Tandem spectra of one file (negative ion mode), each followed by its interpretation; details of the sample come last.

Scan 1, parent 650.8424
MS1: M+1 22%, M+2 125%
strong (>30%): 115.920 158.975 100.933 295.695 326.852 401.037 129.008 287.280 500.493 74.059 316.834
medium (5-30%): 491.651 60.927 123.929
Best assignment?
Likely inorganic or metal-containing ion. Retention 907 s. CE 30.

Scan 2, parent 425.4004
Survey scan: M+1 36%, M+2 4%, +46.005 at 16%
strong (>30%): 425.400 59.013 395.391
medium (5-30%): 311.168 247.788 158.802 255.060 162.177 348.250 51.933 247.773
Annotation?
Ion formula C27H53O3-; adduct and structure open. A better scan would help confirm this. Retention 908 s. CE 30.

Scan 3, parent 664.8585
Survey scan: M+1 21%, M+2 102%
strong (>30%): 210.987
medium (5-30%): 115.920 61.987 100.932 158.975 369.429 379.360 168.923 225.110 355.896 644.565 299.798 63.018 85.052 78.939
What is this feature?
Likely inorganic or metal-containing ion. Retention 915 s. CE 30.

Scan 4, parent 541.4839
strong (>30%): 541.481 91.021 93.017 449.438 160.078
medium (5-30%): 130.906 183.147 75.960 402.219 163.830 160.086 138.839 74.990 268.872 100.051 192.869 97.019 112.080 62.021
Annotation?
Tentative composition C33H65O5-. This ion alone may not settle the call. Much of the strong signal is not assigned to this ion. The spectrum may be mixed. Retention 915 s. CE 30.

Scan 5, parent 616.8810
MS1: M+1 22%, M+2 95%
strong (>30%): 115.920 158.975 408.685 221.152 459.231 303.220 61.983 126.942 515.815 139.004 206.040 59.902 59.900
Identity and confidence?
Likely inorganic or metal-containing ion. Retention 916 s. CE 30.

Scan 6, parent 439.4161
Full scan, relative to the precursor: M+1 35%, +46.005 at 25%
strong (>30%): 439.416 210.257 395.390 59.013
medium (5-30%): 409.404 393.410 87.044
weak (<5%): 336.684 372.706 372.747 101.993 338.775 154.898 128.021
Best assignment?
Tentative composition C28H55O3-. This spectrum alone may not be enough to confirm it. Retention 917 s. CE 30.

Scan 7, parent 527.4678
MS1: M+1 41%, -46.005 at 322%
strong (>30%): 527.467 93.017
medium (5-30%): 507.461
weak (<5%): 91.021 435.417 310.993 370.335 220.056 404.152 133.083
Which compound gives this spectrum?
Tentative composition C32H63O5-. This ion alone may not settle the call. Retention 919 s. CE 30.

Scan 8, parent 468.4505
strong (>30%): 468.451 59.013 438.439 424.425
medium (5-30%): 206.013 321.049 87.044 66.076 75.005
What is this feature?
Ion formula C30H59O3-; adduct and structure open. The selected precursor is its M+1 isotope peak. The spectrum may be mixed. Retention 919 s. CE 30.

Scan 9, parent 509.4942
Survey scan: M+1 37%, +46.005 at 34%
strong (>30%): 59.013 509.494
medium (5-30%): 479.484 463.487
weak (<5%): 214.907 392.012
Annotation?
Tentative composition C33H65O3-. Retention 920 s. CE 30.

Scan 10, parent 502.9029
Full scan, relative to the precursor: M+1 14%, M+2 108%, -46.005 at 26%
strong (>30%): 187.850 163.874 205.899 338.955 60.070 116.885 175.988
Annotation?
Likely inorganic or metal-containing ion. Retention 921 s. CE 30.

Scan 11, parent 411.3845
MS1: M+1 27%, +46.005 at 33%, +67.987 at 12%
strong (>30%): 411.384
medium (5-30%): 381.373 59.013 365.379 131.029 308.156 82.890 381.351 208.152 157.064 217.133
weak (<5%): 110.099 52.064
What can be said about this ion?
Mass differences fit CH2O to 381.373, CH2O2 to 365.379. Retention 923 s. CE 30.

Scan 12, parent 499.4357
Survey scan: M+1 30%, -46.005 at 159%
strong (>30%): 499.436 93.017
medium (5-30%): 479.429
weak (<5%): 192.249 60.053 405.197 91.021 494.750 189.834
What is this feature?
Tentative composition C30H59O5-. This ion alone may not settle the call. Retention 923 s. CE 30.

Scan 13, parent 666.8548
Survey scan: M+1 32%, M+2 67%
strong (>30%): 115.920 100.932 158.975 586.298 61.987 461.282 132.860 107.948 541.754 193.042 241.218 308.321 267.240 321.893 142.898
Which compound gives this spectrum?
Likely inorganic or metal-containing ion. Retention 923 s. CE 30.

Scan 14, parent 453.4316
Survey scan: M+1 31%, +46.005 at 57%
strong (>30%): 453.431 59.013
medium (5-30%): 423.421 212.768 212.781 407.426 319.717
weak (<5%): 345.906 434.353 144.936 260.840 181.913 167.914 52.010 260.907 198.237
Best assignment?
Ion formula C29H57O3-; adduct and structure open. Retention 924 s. CE 30.

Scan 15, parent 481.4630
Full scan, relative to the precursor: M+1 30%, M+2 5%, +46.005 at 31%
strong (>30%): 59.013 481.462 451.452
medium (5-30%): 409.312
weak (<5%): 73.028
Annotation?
Ion formula C31H61O3-; adduct and structure open. Retention 931 s. CE 30.

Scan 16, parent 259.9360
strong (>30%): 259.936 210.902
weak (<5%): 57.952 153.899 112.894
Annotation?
Likely inorganic or metal-containing ion. Retention 931 s. CE 30.

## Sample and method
Acquired on: Thermo Q Exactive HF-X Orbitrap
Preparation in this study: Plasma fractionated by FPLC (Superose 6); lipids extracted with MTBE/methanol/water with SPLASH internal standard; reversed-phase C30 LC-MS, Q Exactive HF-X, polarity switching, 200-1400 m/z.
Method: reversed phase C30, polarity switching
Run type: pooled QC
Run details: sample source: Plasma VLDL Fraction; material: Blood (plasma); sec fraction: QC Pool
Dataset: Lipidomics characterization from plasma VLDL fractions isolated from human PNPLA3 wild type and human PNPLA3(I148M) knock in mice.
